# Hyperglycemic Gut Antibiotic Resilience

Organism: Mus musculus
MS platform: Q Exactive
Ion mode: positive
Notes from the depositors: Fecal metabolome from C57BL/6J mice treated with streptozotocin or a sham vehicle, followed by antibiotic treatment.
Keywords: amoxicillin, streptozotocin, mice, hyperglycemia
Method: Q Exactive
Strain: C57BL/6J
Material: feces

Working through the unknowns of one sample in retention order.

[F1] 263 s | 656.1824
56.050; 1.7
65.039; 1.8
70.065; 13.7
72.081; 4.4
84.044; 2.1
84.081; 7.2
85.029; 1.2
86.096; 8.2
91.054; 23.2 [C7H7+]
110.071; 2.6
116.071; 2.4
119.049; 33.3 [C8H7O+]
120.081; 5.8
132.021; 1.7
136.076; 2.0
137.060; 3.0
147.044; 28.4 [C9H7O2+]
157.040; 4.9
175.039; 53.8 [C10H7O3+]
179.071; 2.2
181.050; 9.9 [C9H9O4+]
207.065; 100.0 [C11H11O4+]
213.786; 1.2
214.125; 1.1
246.104; 1.3
267.079; 1.3
350.184; 1.4
404.786; 1.3
What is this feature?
C28H34NO17+; most likely C28H30O17 as [M+NH4]+. No structure assigned. Class: Organooxygen compounds. Estimated probability 0.76.

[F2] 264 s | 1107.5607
61.029; 25.9 [C2H5O2+]
69.034; 34.2 [C4H5O+]
73.028; 31.0 [C3H5O2+]
81.070; 27.5 [C6H9+]
85.028; 100.0 [C4H5O2+]
91.039; 22.6 [C3H7O3+]
95.013; 27.1 [C5H3O2+]
95.086; 58.5 [C7H11+]
97.029; 64.6 [C5H5O2+]
105.070; 25.9 [C8H9+]
107.086; 38.4 [C8H11+]
109.101; 39.4 [C8H13+]
119.086; 28.8 [C9H11+]
121.101; 33.0 [C9H13+]
127.039; 25.2 [C6H7O3+]
133.101; 31.8 [C10H13+]
135.117; 24.1 [C10H15+]
141.018; 86.5 [C6H5O4+]
145.050; 29.9 [C6H9O4+]
145.102; 23.7 [C11H13+]
147.117; 26.2 [C11H15+]
149.133; 26.7 [C11H17+]
159.117; 26.6 [C12H15+]
163.060; 28.9 [C6H11O5+]
201.164; 24.4 [C15H21+]
421.346; 71.9 [C30H45O+]
439.357; 93.1 [C30H47O2+]
457.367; 42.1 [C30H49O3+]
Annotation?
[M+H]+ of C53H86O24; a weak lead is CC1(C)CC2C3=CCC4C5(C)CCC(OC6OC(C(=O)O)C(O)C(O)C6OC6OC(CO)C(O)C(O)C6OC6OC(CO)C(O)C(O)C6O)C(C)(CO)C5CCC4(C)C3(C)CCC2(C)C(OC2OCC(O)C(O)C2O)C1O or something close to it. Class: Prenol lipids. Estimated probability 0.53.
Chance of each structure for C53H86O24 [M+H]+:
  Soyasaponin A2, CC1(C)CC2C3=CCC4C5(C)CCC(OC6OC(C(=O)O)C(O)C(O)C6OC6OC(CO)C(O)C(O)C6O)C(C)(CO)C5CCC4(C)C3(C)CCC2(C)C(OC2OCC(O)C(OC3OC(CO)C(O)C(O)C3O)C2O)C1O 0.30
  CC1(C)CC2C3=CCC4C5(C)CCC(OC6OC(C(=O)O)C(O)C(O)C6OC6OC(CO)C(O)C(O)C6O)C(C)(CO)C5CCC4(C)C3(C)CCC2(C)C(OC2OCC(O)C(O)C2OC2OC(CO)C(O)C(O)C2O)C1O 0.12
  CC1(C)CC2C3=CCC4C5(C)CCC(OC6OC(C(=O)O)C(O)C(O)C6OC6OC(CO)C(O)C(O)C6OC6OC(CO)C(O)C(O)C6O)C(C)(CO)C5CCC4(C)C3(C)CCC2(C)C(OC2OCC(O)C(O)C2O)C1O 0.06
  CC1(C)CC(O)C2(CO)C(O)CC3(C)C(=CCC4C5(C)CCC(OC6OC(C(=O)O)C(O)C(OC7OCC(O)C(O)C7OC7OC(CO)C(O)C(O)C7O)C6OC6OC(CO)C(O)C(O)C6O)C(C)(C)C5CCC43C)C2C1 0.06
  not listed 0.46

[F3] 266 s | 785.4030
61.011; 7.6 [C2H5S+]
70.065; 23.6 [C4H8N+]
72.081; 1.2
84.044; 1.3
84.081; 61.7 [C5H10N+]
86.096; 4.5 [C5H12N+]
110.072; 1.6
116.071; 4.3 [C5H10NO2+]
120.081; 1.6
130.065; 1.4
132.084; 100.0 [C6H14NS+]
159.092; 2.5
170.060; 1.1
177.106; 1.2
213.124; 11.2
260.143; 4.1
288.137; 12.2
387.206; 13.3
399.204; 1.4
529.294; 2.0
545.288; 4.3
573.286; 21.6
Best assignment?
C38H57N8O8S+; most likely C38H56N8O8S as [M+H]+. No structure assigned. Estimated probability 0.79.
Chance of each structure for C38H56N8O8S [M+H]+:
  CSCCC(C(=O)NC(CCC(N)=O)C(=O)NC(C(=O)NC(Cc1c[nH]c2ccccc12)C(=O)N1CCCC1C(=O)N1CCCC1C(=O)O)C(C)C)N(C)C (in silico) 0.10
  not listed 0.90

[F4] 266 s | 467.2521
69.070; 4.5 [C5H9+]
70.065; 10.2 [C4H8N+]
81.070; 3.9
84.081; 31.0 [C5H10N+]
86.096; 10.2 [C5H12N+]
91.054; 4.2 [C7H7+]
94.065; 4.1 [C6H8N+]
105.070; 3.7
108.044; 4.7 [C6H6NO+]
110.071; 21.3 [C5H8N3+]
120.081; 9.3 [C8H10N+]
130.086; 5.3 [C6H12NO2+]
147.044; 5.4 [C9H7O2+]
148.112; 100.0 [C10H14N+]
156.077; 6.5 [C6H10N3O2+]
191.118; 4.7 [C11H15N2O+]
192.102; 19.5 [C11H14NO2+]
235.145; 5.9 [C13H19N2O2+]
253.154; 5.2 [C13H21N2O3+]
261.123; 8.1 [C14H17N2O3+]
279.134; 5.5 [C14H19N2O4+]
285.161; 4.6
297.145; 57.0 [C14H21N2O5+]
320.196; 8.0 [C17H26N3O3+]
344.171; 9.4 [C16H26NO7+]
345.175; 8.6
362.208; 6.3 [C19H28N3O4+]
425.238; 4.5 [C20H33N4O6+ loss of C2H2O]
Annotation?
Best ion formula, uncertain: C22H35N4O7+. Class: Carboxylic acids and derivatives. Estimated probability 0.74.

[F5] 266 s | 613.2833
70.065; 15.2 [C4H8N+]
72.081; 25.4 [C4H10N+]
81.070; 9.9 [C6H9+]
86.097; 18.1 [C5H12N+]
95.086; 8.6 [C7H11+]
105.070; 9.2 [C8H9+]
107.086; 9.6 [C8H11+]
119.085; 10.4 [C9H11+]
126.022; 63.7 [C2H8NO3S+]
133.101; 9.2 [C10H13+]
145.101; 6.9 [C11H13+]
157.101; 11.3 [C12H13+]
159.117; 15.0 [C12H15+]
171.117; 7.8 [C13H15+]
183.117; 7.3 [C14H15+]
185.132; 10.0 [C14H17+]
199.148; 12.6 [C15H19+]
208.064; 14.0 [C7H14NO4S+]
209.133; 27.1
213.164; 14.3 [C16H21+]
227.143; 15.3 [C16H19O+]
227.179; 9.7 [C17H23+]
319.242; 20.9
337.253; 31.4
462.267; 100.0
480.278; 55.2
498.289; 43.1
516.299; 14.8 [C26H46NO7S+ loss of H3NO3S]
Best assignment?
Ion formula C26H49N2O10S2+; adduct and structure open. Class: Steroids and steroid derivatives. Estimated probability 0.97.

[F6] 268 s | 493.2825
70.065; 2.8 [C4H8N+]
84.081; 13.2 [C5H10N+]
86.096; 2.6 [C5H12N+]
91.054; 15.7 [C7H7+]
98.097; 13.3 [C6H12N+]
100.076; 10.6 [C5H10NO+]
110.096; 2.7 [C7H12N+]
112.112; 13.2 [C7H14N+]
113.071; 5.4 [C5H9N2O+]
117.034; 4.5 [C8H5O+]
119.049; 27.8 [C8H7O+]
120.057; 26.9 [C8H8O+•]
120.081; 2.3 [C8H10N+]
129.139; 3.5 [C7H17N2+]
145.029; 6.6 [C9H5O2+]
146.036; 7.6 [C9H6O2+•]
155.118; 27.6 [C8H15N2O+]
163.039; 3.3 [C9H7O3+]
212.176; 3.0 [C11H22N3O+]
214.192; 2.6 [C11H24N3O+]
229.203; 6.1 [C11H25N4O+]
251.070; 16.6 [C16H11O3+]
253.086; 2.6 [C16H13O3+]
265.086; 32.8 [C17H13O3+]
322.145; 3.0 [C20H20NO3+]
450.239; 3.4 [C26H32N3O4+ loss of C2H5N]
464.253; 3.1 [C27H34N3O4+ loss of CH3N]
493.281; 100.0 [C28H37N4O4+ (precursor)]
What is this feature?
C28H37N4O4+; most likely C28H36N4O4 as [M+H]+. No structure assigned. Estimated probability 0.77.
Chance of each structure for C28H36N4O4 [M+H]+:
  O=C1C2c3cc(ccc3OC2c2ccc(O)cc2)C2CC(O)=NCCCN1CCCCNCCCN2 0.24
  O=C1CC2NCCCNCCCCN(CCCN1)C(=O)C=Cc1ccc(O)c(c1)Oc1ccc2cc1 0.20
  O=C1CC2NCCCNCCCCN(CCCN1)C(=O)C1c3c(cccc32)OC1c1ccc(O)cc1 0.06
  O=C1CC2NCCCCNCCCN(CCCN1)C(=O)C1c3cc2ccc3OC1c1ccc(O)cc1 0.03
  not listed 0.47

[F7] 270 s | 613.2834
70.065; 15.8 [C4H8N+]
72.081; 9.4 [C4H10N+]
81.070; 10.2 [C6H9+]
86.096; 26.1 [C5H12N+]
95.086; 9.4 [C7H11+]
105.070; 10.4 [C8H9+]
107.085; 13.1 [C8H11+]
119.086; 9.7 [C9H11+]
126.022; 76.8 [C2H8NO3S+]
133.101; 11.2 [C10H13+]
145.102; 11.9 [C11H13+]
157.101; 14.7 [C12H13+]
159.117; 15.0 [C12H15+]
171.117; 8.8 [C13H15+]
183.117; 9.4 [C14H15+]
185.133; 10.1 [C14H17+]
199.148; 13.8 [C15H19+]
208.064; 14.5 [C7H14NO4S+]
209.133; 24.7
213.164; 12.4 [C16H21+]
227.143; 19.3 [C16H19O+]
227.179; 11.3 [C17H23+]
319.242; 22.0
337.252; 38.7
462.268; 100.0
480.278; 61.9
498.289; 43.5
516.302; 16.6
Best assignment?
Ion formula C26H49N2O10S2+; adduct and structure open. Class: Steroids and steroid derivatives. Estimated probability 0.97.

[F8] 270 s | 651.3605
70.065; 39.6 [C4H8N+]
86.096; 79.1 [C5H12N+]
91.054; 40.1 [C7H7+]
116.071; 55.6 [C5H10NO2+]
120.081; 65.2 [C8H10N+]
132.081; 29.7 [C9H10N+]
164.107; 21.2 [C10H14NO+]
171.081; 22.1 [C12H11O+]
194.118; 20.8 [C11H16NO2+]
198.091; 43.5 [C13H12NO+]
210.091; 19.6 [C14H12NO+]
212.128; 66.7 [C11H18NO3+]
228.102; 41.6 [C14H14NO2+]
229.155; 21.9 [C11H21N2O3+]
230.139; 22.4 [C11H20NO4+]
246.112; 20.6 [C14H16NO3+]
264.123; 100.0 [C14H18NO4+]
311.175; 85.2 [C19H23N2O2+]
339.171; 28.9 [C20H23N2O3+]
341.186; 78.1 [C20H25N2O3+]
359.196; 61.0 [C20H27N2O4+]
369.181; 50.5 [C21H25N2O4+]
387.192; 33.3 [C21H27N2O5+]
452.255; 46.7 [C28H36O5+•]
482.265; 70.3 [C29H38O6+•]
500.276; 26.1 [C27H38N3O6+]
567.317; 31.7
597.328; 23.2 [C32H45N4O7+ loss of 3 H2O]
Which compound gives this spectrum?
Best ion formula, uncertain: C32H51N4O10+. Estimated probability 0.64.

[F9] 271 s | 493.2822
70.065; 3.5 [C4H8N+]
72.081; 3.1 [C4H10N+]
84.081; 13.9 [C5H10N+]
86.096; 4.2 [C5H12N+]
91.054; 13.5 [C7H7+]
98.097; 13.4 [C6H12N+]
100.076; 9.9 [C5H10NO+]
110.097; 2.8 [C7H12N+]
112.112; 13.4 [C7H14N+]
113.071; 4.8 [C5H9N2O+]
117.033; 4.8 [C8H5O+]
119.049; 28.8 [C8H7O+]
120.057; 29.9 [C8H8O+•]
120.081; 3.2 [C8H10N+]
129.139; 4.1 [C7H17N2+]
145.029; 6.7 [C9H5O2+]
146.037; 6.7 [C9H6O2+•]
155.118; 29.9 [C8H15N2O+]
163.039; 3.6 [C9H7O3+]
212.176; 4.1 [C11H22N3O+]
229.203; 6.3 [C11H25N4O+]
251.070; 13.6 [C16H11O3+]
265.086; 35.1 [C17H13O3+]
320.125; 2.7
322.144; 3.1 [C20H20NO3+]
450.241; 2.8 [C26H32N3O4+ loss of C2H5N]
464.255; 4.5 [C27H34N3O4+ loss of CH3N]
493.281; 100.0 [C28H37N4O4+ (precursor)]
What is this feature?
C28H37N4O4+; most likely C28H36N4O4 as [M+H]+. No structure assigned. Estimated probability 0.77.
Chance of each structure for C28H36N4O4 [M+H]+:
  O=C1C2c3cc(ccc3OC2c2ccc(O)cc2)C2CC(O)=NCCCN1CCCCNCCCN2 0.24
  O=C1CC2NCCCNCCCCN(CCCN1)C(=O)C=Cc1ccc(O)c(c1)Oc1ccc2cc1 0.20
  O=C1CC2NCCCNCCCCN(CCCN1)C(=O)C1c3c(cccc32)OC1c1ccc(O)cc1 0.06
  O=C1CC2NCCCCNCCCN(CCCN1)C(=O)C1c3cc2ccc3OC1c1ccc(O)cc1 0.03
  not listed 0.47

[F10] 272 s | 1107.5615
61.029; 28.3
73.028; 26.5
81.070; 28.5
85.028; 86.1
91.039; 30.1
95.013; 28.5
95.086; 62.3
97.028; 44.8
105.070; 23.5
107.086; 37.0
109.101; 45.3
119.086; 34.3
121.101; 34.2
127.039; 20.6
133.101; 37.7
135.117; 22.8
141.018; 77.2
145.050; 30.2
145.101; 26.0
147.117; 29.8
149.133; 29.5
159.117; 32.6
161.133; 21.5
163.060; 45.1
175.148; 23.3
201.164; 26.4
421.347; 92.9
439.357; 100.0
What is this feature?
Low-mass fragments fit 161.133 C12H17+, 159.117 C12H15+, 149.133 C11H17+, 147.117 C11H15+, 145.101 C11H13+, 145.050 C6H9O4+, 141.018 C6H5O4+, 135.117 C10H15+, 133.101 C10H13+, 127.039 C6H7O3+, 121.101 C9H13+, 119.086 C9H11+, 109.101 C8H13+, 107.086 C8H11+, 105.070 C8H9+, 97.028 C5H5O2+, 95.086 C7H11+, 95.013 C5H3O2+, 91.039 C3H7O3+, 85.028 C4H5O2+, 81.070 C6H9+, 73.028 C3H5O2+, 61.029 C2H5O2+.

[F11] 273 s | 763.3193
70.065; 7.2 [C4H8N+]
86.097; 5.2 [C5H12N+]
120.081; 4.2 [C8H10N+]
122.096; 2.8
136.076; 48.1 [C8H10NO+]
162.091; 4.7 [C10H12NO+]
164.071; 42.0 [C9H10NO2+]
180.102; 5.6 [C10H14NO2+]
210.116; 6.3
211.123; 17.8 [C14H15N2+]
224.131; 5.3
225.139; 23.9 [C15H17N2+]
261.139; 2.7
265.134; 4.8 [C17H17N2O+]
269.129; 5.7 [C16H17N2O2+]
279.149; 2.7
283.144; 12.5 [C17H19N2O2+]
284.152; 3.3
285.160; 2.7
307.144; 3.8
325.156; 4.1 [C19H21N2O3+]
343.166; 25.3 [C19H23N2O4+]
385.176; 24.0 [C21H25N2O5+]
501.187; 7.0 [C25H29N2O9+]
519.198; 100.0 [C25H31N2O10+]
640.250; 4.9 [C32H38N3O11+]
641.259; 6.1
763.318; 71.9 [C39H47N4O12+ (precursor)]
Identity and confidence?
Best ion formula, uncertain: C39H47N4O12+. This scan alone may not settle the call. Estimated probability 0.70.

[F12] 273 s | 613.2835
70.065; 13.5 [C4H8N+]
86.096; 15.1 [C5H12N+]
95.086; 8.4 [C7H11+]
105.070; 8.0 [C8H9+]
107.086; 11.1 [C8H11+]
119.086; 8.5 [C9H11+]
126.022; 72.3 [C2H8NO3S+]
133.101; 9.1 [C10H13+]
145.101; 10.8 [C11H13+]
157.101; 13.3 [C12H13+]
159.117; 14.7 [C12H15+]
171.117; 8.5 [C13H15+]
183.118; 8.8 [C14H15+]
185.132; 8.6 [C14H17+]
199.148; 12.3 [C15H19+]
208.064; 13.9 [C7H14NO4S+]
209.133; 21.8
211.148; 7.9 [C16H19+]
213.164; 10.6 [C16H21+]
227.144; 17.7 [C16H19O+]
227.178; 9.0
229.156; 7.9
319.242; 17.5
337.252; 32.6
462.267; 100.0
480.278; 53.2
498.289; 38.8
516.299; 18.0 [C26H46NO7S+ loss of H3NO3S]
Annotation?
Ion formula C26H49N2O10S2+; adduct and structure open. Class: Steroids and steroid derivatives. Estimated probability 0.97.

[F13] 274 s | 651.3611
70.065; 25.5 [C4H8N+]
86.096; 81.7 [C5H12N+]
91.054; 40.6 [C7H7+]
116.071; 49.7 [C5H10NO2+]
120.081; 63.9 [C8H10N+]
132.081; 23.7 [C9H10N+]
171.081; 23.5 [C12H11O+]
194.118; 22.2 [C11H16NO2+]
198.092; 43.7 [C13H12NO+]
210.092; 22.8 [C14H12NO+]
212.128; 60.6 [C11H18NO3+]
228.102; 45.0 [C14H14NO2+]
229.155; 23.8 [C11H21N2O3+]
230.139; 19.6 [C11H20NO4+]
246.113; 21.0 [C14H16NO3+]
264.123; 100.0 [C14H18NO4+]
311.175; 92.8 [C19H23N2O2+]
339.170; 28.3 [C20H23N2O3+]
341.186; 82.6 [C20H25N2O3+]
359.196; 59.1 [C20H27N2O4+]
369.180; 52.7 [C21H25N2O4+]
387.191; 30.2 [C21H27N2O5+]
405.203; 18.8 [C21H29N2O6+]
452.255; 49.0 [C28H36O5+•]
482.266; 67.9 [C29H38O6+•]
500.276; 31.5 [C27H38N3O6+]
567.319; 21.9 [C31H43N4O6+ loss of CH8O4]
597.328; 28.0 [C32H45N4O7+ loss of 3 H2O]
Identity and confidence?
Best ion formula, uncertain: C32H51N4O10+. Estimated probability 0.64.

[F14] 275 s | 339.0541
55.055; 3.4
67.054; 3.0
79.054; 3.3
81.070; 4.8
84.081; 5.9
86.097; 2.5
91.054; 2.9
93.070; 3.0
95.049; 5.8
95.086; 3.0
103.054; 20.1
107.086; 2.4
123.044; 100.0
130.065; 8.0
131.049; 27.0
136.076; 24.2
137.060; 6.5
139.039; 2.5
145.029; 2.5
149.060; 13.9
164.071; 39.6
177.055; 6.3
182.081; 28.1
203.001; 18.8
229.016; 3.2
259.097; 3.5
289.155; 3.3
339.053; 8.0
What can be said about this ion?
Low-mass fragments fit 136.076 C8H10NO+, 130.065 C9H8N+, 123.044 C7H7O2+, 103.054 C8H7+, 95.049 C6H7O+, 84.081 C5H10N+.

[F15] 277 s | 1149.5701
61.029; 6.9 [C2H5O2+]
69.034; 14.7 [C4H5O+]
70.065; 7.0
73.028; 5.1 [C3H5O2+]
81.034; 5.6 [C5H5O+]
85.028; 100.0 [C4H5O2+]
91.039; 4.6 [C3H7O3+]
95.013; 7.5 [C5H3O2+]
95.086; 9.7 [C7H11+]
97.029; 48.4 [C5H5O2+]
99.044; 4.8 [C5H7O2+]
107.086; 4.5 [C8H11+]
109.028; 13.5 [C6H5O2+]
109.101; 7.7 [C8H13+]
115.039; 15.0 [C5H7O3+]
119.086; 4.4 [C9H11+]
127.039; 33.7 [C6H7O3+]
141.018; 17.7 [C6H5O4+]
145.050; 22.6 [C6H9O4+]
147.117; 4.6 [C11H15+]
149.133; 4.7 [C11H17+]
157.050; 11.3 [C7H9O4+]
163.060; 6.3 [C6H11O5+]
175.060; 55.6 [C7H11O5+]
205.071; 22.7 [C8H13O6+]
421.347; 7.5 [C30H45O+]
439.358; 14.6 [C30H47O2+]
457.366; 9.0 [C30H49O3+]
Identity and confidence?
[M+H]+ of C55H88O25; a weak lead is CC(=O)OC1CC(C)(C)CC2C3=CCC4C5(C)CCC(OC6OC(C(=O)O)C(O)C(OC7OCC(O)C(O)C7OC7OC(CO)C(O)C(O)C7O)C6OC6OC(CO)C(O)C(O)C6O)C(C)(C)C5CCC4(C)C3(C)CC(O)C12CO or something close to it. Estimated probability 0.51.

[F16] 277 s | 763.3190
120.080; 1.0
136.076; 19.5 [C8H10NO+]
162.091; 1.8
164.071; 21.6 [C9H10NO2+]
180.102; 6.2 [C10H14NO2+]
210.115; 1.5
211.123; 6.7 [C14H15N2+]
224.130; 1.3
225.139; 6.4 [C15H17N2+]
265.133; 1.9
269.128; 2.7
270.136; 1.0
283.144; 4.5 [C17H19N2O2+]
297.124; 2.4
343.165; 100.0 [C19H23N2O4+]
344.171; 1.4
464.218; 4.1 [C26H30N3O5+]
465.224; 2.5
519.198; 10.7 [C25H31N2O10+]
587.286; 25.2 [C33H39N4O6+]
641.256; 1.1
763.318; 13.1 [C39H47N4O12+ (precursor)]
Identity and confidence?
Best ion formula, uncertain: C39H47N4O12+. Class: Tetrapyrroles and derivatives. Estimated probability 0.72.

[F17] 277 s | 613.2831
70.065; 8.1 [C4H8N+]
81.070; 7.8 [C6H9+]
86.097; 7.4 [C5H12N+]
95.086; 10.7 [C7H11+]
105.070; 10.7 [C8H9+]
107.085; 9.2 [C8H11+]
119.086; 9.7 [C9H11+]
126.022; 68.1 [C2H8NO3S+]
145.101; 10.4 [C11H13+]
147.117; 7.5 [C11H15+]
157.101; 11.2 [C12H13+]
159.117; 14.5 [C12H15+]
171.117; 8.5 [C13H15+]
183.117; 7.5 [C14H15+]
185.132; 9.8 [C14H17+]
199.148; 14.9 [C15H19+]
208.064; 14.5 [C7H14NO4S+]
209.133; 25.6
211.148; 8.0 [C16H19+]
213.164; 10.7 [C16H21+]
227.143; 16.5 [C16H19O+]
227.179; 8.8 [C17H23+]
319.242; 20.4
337.252; 32.3
462.267; 100.0
480.278; 60.6
498.288; 39.1
516.299; 17.2 [C26H46NO7S+ loss of H3NO3S]
Best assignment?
Ion formula C26H49N2O10S2+; adduct and structure open. Class: Steroids and steroid derivatives. Estimated probability 0.97.

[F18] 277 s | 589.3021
55.054; 3.5
70.065; 19.1 [C4H8N+]
72.081; 5.6 [C4H10N+]
81.070; 9.7 [C6H9+]
84.081; 9.5 [C5H10N+]
86.096; 13.1 [C5H12N+]
110.071; 10.7 [C5H8N3+]
114.066; 9.0 [C4H8N3O+]
116.071; 6.6 [C5H10NO2+]
120.081; 9.1 [C8H10N+]
121.089; 4.0
136.076; 19.5 [C8H10NO+]
164.071; 17.4 [C9H10NO2+]
180.102; 8.5 [C10H14NO2+]
211.123; 17.2 [C14H15N2+]
212.130; 7.6
225.139; 13.6 [C15H17N2+]
255.065; 7.3 [C15H11O4+]
269.128; 3.6 [C16H17N2O2+]
270.136; 7.0
271.145; 10.6 [C16H19N2O2+]
283.144; 8.5 [C17H19N2O2+]
285.160; 29.1 [C17H21N2O2+]
343.165; 86.1 [C19H23N2O4+]
344.173; 89.8 [C19H24N2O4+•]
466.236; 10.2
467.240; 10.9 [C26H33N3O5+•]
589.302; 100.0 [C33H41N4O6+ (precursor)]
Which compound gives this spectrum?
[M+H]+ of C33H40N4O6; best candidate, uncertain: C=CC1=C(C)C(CC2=NC(=Cc3[nH]c(CC4NC(=O)C(C)=C4CC)c(C)c3CCC(=O)O)C(CCC(=O)O)=C2C)NC1=O. Class: Tetrapyrroles and derivatives. Estimated probability 0.66.
Chance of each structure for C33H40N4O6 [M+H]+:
  C=CC1=C(C)C(CC2=NC(=Cc3[nH]c(CC4NC(=O)C(C)=C4CC)c(C)c3CCC(=O)O)C(CCC(=O)O)=C2C)NC1=O 0.66
  not listed 0.34

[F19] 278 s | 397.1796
59.049; 5.8 [C3H7O+]
70.065; 1.9
84.081; 1.2
116.071; 1.1
120.081; 1.9
122.060; 2.0
133.052; 1.4
137.084; 3.3
147.068; 2.9
148.076; 15.3 [C9H10NO+]
150.091; 4.1 [C9H12NO+]
162.092; 2.6
163.099; 2.5
164.071; 1.1
164.107; 2.2
176.107; 11.0 [C11H14NO+]
188.107; 6.2 [C12H14NO+]
190.123; 1.9
192.102; 1.8
192.138; 13.1 [C12H18NO+]
201.115; 2.0
204.102; 2.2
206.154; 1.0
216.138; 12.9 [C14H18NO+]
234.149; 100.0 [C14H20NO2+]
235.152; 1.0
What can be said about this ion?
Best ion formula, uncertain: C19H29N2O5S+. Estimated probability 0.56.
